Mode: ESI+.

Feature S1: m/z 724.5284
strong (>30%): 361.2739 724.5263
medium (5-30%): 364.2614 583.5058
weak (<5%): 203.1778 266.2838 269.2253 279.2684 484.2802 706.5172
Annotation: A weak lead: PE O-36:5, C41H74NO7P, [M+H]+. Estimated probability 0.59. RT = 6.7 min.
Peak formulas, by exact mass: 266.2838 C18H36N+; 279.2684 C19H35O+; 361.2739 C23H37O3+; 484.2802 C25H43NO6P+; 583.5058 C39H67O3+; 706.5172 C41H73NO6P+; 724.5263 C41H75NO7P+ precursor

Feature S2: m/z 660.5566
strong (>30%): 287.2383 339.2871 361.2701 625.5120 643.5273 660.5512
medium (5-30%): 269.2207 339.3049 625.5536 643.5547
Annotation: Composition C41H74NO5+; not identified further. This scan alone may not settle the call. RT = 7.7 min

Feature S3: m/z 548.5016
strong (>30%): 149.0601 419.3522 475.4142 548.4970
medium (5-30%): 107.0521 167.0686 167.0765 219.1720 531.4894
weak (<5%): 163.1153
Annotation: Candidate ion formulas, none certain: C35H66NO3+ (score 0.68, explains 54%). The first would be C35H65NO3 as [M+H]+. Assuming C35H66NO3+: peaks explained: 475.4142 C31H55O3+, 419.3522 C27H47O3+, 149.0601 C9H9O2+. RT = 8.2 min

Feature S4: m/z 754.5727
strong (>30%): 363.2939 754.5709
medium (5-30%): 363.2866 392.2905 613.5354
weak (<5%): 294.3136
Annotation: Composition C43H81NO7P+; not identified further. Estimated probability 0.99. RT = 7.6 min.
Peak formulas, by exact mass: 294.3136 C20H40N+; 392.2905 C20H43NO4P+; 754.5709 C43H81NO7P+ precursor

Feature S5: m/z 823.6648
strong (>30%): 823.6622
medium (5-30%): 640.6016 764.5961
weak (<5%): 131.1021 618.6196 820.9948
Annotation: C46H93N2NaO6P+; most likely C46H93N2O6P as [M+Na]+. No structure assigned. Estimated probability 0.87. RT = 8.0 min.
Peak formulas, by exact mass: 764.5961 C43H84NNaO6P+; 823.6622 C46H93N2NaO6P+ precursor

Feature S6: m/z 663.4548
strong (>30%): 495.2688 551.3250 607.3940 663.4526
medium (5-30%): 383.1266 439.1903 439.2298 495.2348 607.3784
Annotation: Best ion formula, uncertain: C42H64O4P+. This scan alone may not settle the call. RT = 7.7 min

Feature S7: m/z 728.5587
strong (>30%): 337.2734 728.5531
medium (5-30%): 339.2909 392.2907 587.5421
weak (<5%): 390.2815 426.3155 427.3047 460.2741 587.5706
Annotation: A weak lead: PE O-36:3, C41H78NO7P, [M+H]+. Estimated probability 0.52. RT = 7.4 min.
Peak formulas, by exact mass: 337.2734 C21H37O3+; 392.2907 C20H43NO4P+; 587.5421 C39H71O3+; 728.5531 C41H79NO7P+ precursor

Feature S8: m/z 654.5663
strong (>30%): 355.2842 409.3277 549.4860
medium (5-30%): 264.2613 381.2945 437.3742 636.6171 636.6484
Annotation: C39H76NO6+; most likely C39H72O6 as [M+NH4]+. No structure assigned. This scan alone may not settle the call. Estimated probability 0.77. RT = 8.5 min.
Peak formulas, by exact mass: 355.2842 C21H39O4+; 549.4860 C35H65O4+

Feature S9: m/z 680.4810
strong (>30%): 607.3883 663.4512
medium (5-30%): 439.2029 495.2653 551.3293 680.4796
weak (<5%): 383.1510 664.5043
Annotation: [M+NH4]+ of C42H63O4P; probably Tris(2,4-di-tert-butylphenyl)phosphate, CC(C)(C)c1ccc(OP(=O)(Oc2ccc(C(C)(C)C)cc2C(C)(C)C)Oc2ccc(C(C)(C)C)cc2C(C)(C)C)c(C(C)(C)C)c1 or a near isomer. Class: Organic phosphoric acids and derivatives. Estimated probability 0.78. RT = 7.7 min.
Peak formulas, by exact mass: 439.2029 C26H32O4P+; 495.2653 C30H40O4P+; 551.3293 C34H48O4P+; 607.3883 C38H56O4P+; 663.4512 C42H64O4P+; 680.4796 C42H67NO4P+ precursor
Ranked candidates for C42H63O4P [M+NH4]+: Tris(2,4-di-tert-butylphenyl)phosphate, CC(C)(C)c1ccc(OP(=O)(Oc2ccc(C(C)(C)C)cc2C(C)(C)C)Oc2ccc(C(C)(C)C)cc2C(C)(C)C)c(C(C)(C)C)c1 (0.39); tris(3,5-ditert-butylphenyl) phosphate, CC(C)(C)c1cc(OP(=O)(Oc2cc(C(C)(C)C)cc(C(C)(C)C)c2)Oc2cc(C(C)(C)C)cc(C(C)(C)C)c2)cc(C(C)(C)C)c1 (0.04); other (0.57)

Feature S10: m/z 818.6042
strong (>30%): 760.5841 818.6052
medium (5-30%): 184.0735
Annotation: Best ion formula, uncertain: C48H85NO7P+. This scan alone may not settle the call. RT = 6.7 min

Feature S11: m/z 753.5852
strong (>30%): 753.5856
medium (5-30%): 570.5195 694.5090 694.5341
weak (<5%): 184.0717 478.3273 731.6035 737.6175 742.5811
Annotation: Probably SM 36:1;O2, C41H83N2O6P, as [M+Na]+. This scan alone may not settle the call. Estimated probability 0.81. RT = 6.6 min.
Peak formulas, by exact mass: 570.5195 C36H69NNaO2+; 753.5856 C41H83N2NaO6P+ precursor

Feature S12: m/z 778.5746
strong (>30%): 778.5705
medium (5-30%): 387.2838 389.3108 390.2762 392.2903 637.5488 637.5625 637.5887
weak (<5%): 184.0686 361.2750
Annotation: Best ion formula, uncertain: C45H81NO7P+. Class: Glycerophospholipids. Estimated probability 0.82. RT = 7.3 min.
Peak formulas, by exact mass: 361.2750 C23H37O3+; 390.2762 C20H41NO4P+; 392.2903 C20H43NO4P+; 637.5887 C44H77O2+; 778.5705 C45H81NO7P+ precursor

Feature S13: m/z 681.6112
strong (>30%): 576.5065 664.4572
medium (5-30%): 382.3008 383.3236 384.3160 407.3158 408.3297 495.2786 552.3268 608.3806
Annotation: Best ion formula, uncertain: C41H81N2O5+. Another ion of the same compound would help confirm this. RT = 8.6 min

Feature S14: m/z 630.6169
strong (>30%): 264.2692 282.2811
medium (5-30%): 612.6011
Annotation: C42H80NO2+; most likely C42H81NO3 as [M+H-H2O]+. No structure assigned. This scan alone may not settle the call. Estimated probability 0.78. RT = 8.6 min.
Peak formulas, by exact mass: 264.2692 C18H34N+

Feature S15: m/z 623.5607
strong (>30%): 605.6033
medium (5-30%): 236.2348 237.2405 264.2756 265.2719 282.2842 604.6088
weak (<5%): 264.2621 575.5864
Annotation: Composition C39H75O5+; not identified further. Some main peaks are unassigned, so the spectrum may be mixed. RT = 8.5 min

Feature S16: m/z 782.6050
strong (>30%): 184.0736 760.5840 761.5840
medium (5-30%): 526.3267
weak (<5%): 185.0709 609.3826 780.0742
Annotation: Best ion formula, uncertain: C45H85NO7P+. Estimated probability 0.90. RT = 6.9 min.
Peak formulas, by exact mass: 184.0736 C5H15NO4P+; 526.3267 C28H49NO6P+

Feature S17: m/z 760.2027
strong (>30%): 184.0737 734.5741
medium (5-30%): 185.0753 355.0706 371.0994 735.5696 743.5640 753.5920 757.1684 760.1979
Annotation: Reads as siloxane background ion. This scan alone may not settle the call. Estimated probability 0.93. RT = 6.6 min

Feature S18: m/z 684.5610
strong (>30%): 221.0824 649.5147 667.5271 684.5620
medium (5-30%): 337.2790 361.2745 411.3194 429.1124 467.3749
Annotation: Reads as inorganic or metal-containing ion. This scan alone may not settle the call. Estimated probability 0.78. RT = 7.5 min

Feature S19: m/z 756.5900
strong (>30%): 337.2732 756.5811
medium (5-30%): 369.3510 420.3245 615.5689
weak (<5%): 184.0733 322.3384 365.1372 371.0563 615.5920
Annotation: Losses from the precursor: C2H8NO4P to 615.5689. Candidate ion formulas, none certain: C43H83NO7P+ (score 0.84, explains 92%). The first would be C43H82NO7P as [M+H]+. Assuming C43H83NO7P+: main product ions: 615.5689 C41H75O3+, 420.3245 C22H47NO4P+, 369.3510 C27H45+, 337.2732 C21H37O3+, 184.0733 C5H15NO4P+. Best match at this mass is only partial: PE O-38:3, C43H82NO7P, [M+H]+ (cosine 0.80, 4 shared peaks). RT = 7.9 min

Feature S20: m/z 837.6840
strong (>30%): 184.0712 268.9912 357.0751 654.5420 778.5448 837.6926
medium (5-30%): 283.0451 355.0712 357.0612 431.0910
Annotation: Best ion formula, uncertain: C49H94N2O6P+. This scan alone may not settle the call. RT = 7.5 min

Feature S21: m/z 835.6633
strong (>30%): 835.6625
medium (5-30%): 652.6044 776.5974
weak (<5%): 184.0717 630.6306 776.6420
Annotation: Composition C47H93N2NaO6P+; not identified further. RT = 7.9 min

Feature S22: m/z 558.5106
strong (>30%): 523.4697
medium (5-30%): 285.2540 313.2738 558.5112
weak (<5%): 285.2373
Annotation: Best ion formula, uncertain: C33H68NO5+. RT = 7.4 min.
Peak formulas, by exact mass: 313.2738 C19H37O3+; 523.4697 C33H63O4+; 558.5112 C33H68NO5+ precursor

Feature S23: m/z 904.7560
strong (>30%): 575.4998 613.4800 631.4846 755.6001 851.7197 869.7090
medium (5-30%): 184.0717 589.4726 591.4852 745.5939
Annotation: Composition C55H102NO8+; not identified further. RT = 8.6 min

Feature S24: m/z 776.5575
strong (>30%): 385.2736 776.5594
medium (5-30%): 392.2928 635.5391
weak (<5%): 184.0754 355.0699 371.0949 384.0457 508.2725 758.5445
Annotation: A weak lead: PE O-40:7, C45H78NO7P, [M+H]+. Estimated probability 0.51. RT = 7.2 min.
Peak formulas, by exact mass: 385.2736 C25H37O3+; 635.5391 C43H71O3+; 758.5445 C45H77NO6P+; 776.5594 C45H79NO7P+ precursor

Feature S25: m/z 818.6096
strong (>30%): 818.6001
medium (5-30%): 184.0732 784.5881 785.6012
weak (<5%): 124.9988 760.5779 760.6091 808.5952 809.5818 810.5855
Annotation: C48H85NO7P+; most likely C48H84NO7P as [M+H]+. No structure assigned. RT = 6.4 min

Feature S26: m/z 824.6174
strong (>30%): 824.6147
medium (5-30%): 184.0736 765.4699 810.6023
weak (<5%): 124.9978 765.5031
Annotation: Composition C47H87NO8P+; not identified further. Class: Glycerophospholipids. This scan alone may not settle the call. Estimated probability 0.96. RT = 6.9 min.
Peak formulas, by exact mass: 184.0736 C5H15NO4P+; 810.6023 C46H85NO8P+; 824.6147 C47H87NO8P+ precursor

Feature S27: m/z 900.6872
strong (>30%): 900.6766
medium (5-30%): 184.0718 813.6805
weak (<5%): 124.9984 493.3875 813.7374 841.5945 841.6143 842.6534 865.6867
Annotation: Best ion formula, uncertain: C54H95NO7P+. This scan alone may not settle the call. RT = 7.9 min

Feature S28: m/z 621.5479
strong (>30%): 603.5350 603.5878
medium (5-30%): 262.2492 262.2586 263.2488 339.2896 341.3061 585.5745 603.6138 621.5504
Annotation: Best ion formula, uncertain: C39H73O5+. Some main peaks are unassigned, so the spectrum may be mixed. RT = 8.2 min

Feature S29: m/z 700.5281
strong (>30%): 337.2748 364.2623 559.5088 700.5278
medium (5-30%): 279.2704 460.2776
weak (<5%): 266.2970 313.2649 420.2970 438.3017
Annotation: A weak lead: PE O-34:3, C39H74NO7P, [M+H]+. Estimated probability 0.58. RT = 6.8 min.
Peak formulas, by exact mass: 337.2748 C21H37O3+; 559.5088 C37H67O3+; 700.5278 C39H75NO7P+ precursor

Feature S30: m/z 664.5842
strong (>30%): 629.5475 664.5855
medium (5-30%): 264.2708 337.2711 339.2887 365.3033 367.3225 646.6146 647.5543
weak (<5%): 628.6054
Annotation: C41H78NO5+; most likely C41H74O5 as [M+NH4]+. No structure assigned. Class: Glycerolipids. This scan alone may not settle the call. Estimated probability 0.89. RT = 8.2 min.
Peak formulas, by exact mass: 339.2887 C21H39O3+; 365.3033 C23H41O3+; 629.5475 C41H73O4+; 664.5855 C41H78NO5+ precursor

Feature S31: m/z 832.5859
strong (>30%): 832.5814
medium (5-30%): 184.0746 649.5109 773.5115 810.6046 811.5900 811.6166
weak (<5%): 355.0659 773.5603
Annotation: C46H84NNaO8P+; most likely C46H84NO8P as [M+Na]+. No structure assigned. This scan alone may not settle the call. Estimated probability 0.71. RT = 6.9 min.
Peak formulas, by exact mass: 184.0746 C12H10NO+; 773.5115 C43H75NaO8P+; 832.5814 C46H84NNaO8P+ precursor

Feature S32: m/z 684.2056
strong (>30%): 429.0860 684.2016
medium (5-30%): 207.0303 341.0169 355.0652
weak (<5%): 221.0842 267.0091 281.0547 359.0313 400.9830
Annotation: Reads as siloxane background ion. Estimated probability 0.95. RT = 8.2 min

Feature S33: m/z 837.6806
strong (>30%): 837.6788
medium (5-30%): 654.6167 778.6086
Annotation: Lipid SM 42:1;O2 (C47H95N2O6P, [M+Na]+); chains and positions are not fixed. Estimated probability 0.94. RT = 8.3 min.
Peak formulas, by exact mass: 778.6086 C44H86NNaO6P+; 837.6788 C47H95N2NaO6P+ precursor

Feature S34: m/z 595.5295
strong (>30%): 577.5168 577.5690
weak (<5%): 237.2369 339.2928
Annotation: Best ion formula, uncertain: C37H71O5+. Some main peaks are unassigned, so the spectrum may be mixed. RT = 8.1 min

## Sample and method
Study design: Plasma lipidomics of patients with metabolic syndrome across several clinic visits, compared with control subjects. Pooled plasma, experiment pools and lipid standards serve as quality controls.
Run type: pooled QC
Title: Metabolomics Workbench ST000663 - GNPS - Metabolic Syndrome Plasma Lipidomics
